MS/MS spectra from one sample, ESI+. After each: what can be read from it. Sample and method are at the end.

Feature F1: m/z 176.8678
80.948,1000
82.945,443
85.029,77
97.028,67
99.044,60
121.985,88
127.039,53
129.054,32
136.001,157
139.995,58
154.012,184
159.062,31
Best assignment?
Unknown. Retention time: 43 s.

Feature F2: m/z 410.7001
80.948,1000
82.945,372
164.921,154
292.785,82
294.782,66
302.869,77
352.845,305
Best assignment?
Likely inorganic or metal-containing ion. Retention time: 42 s.

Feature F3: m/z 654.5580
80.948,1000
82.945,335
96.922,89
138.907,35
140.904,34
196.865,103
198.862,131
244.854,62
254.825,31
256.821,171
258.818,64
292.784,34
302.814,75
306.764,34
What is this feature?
Likely inorganic or metal-containing ion. Retention time: 37 s.

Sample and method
Source given for the study: environmental samples
Instrument: Q Exactive
Preparation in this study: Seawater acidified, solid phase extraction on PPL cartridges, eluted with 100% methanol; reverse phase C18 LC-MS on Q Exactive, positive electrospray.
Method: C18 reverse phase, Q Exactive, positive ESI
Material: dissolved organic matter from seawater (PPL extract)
Extract: solid phase extraction (PPL), methanol
Title: Lab ETNP 2017 and 2018
Accession: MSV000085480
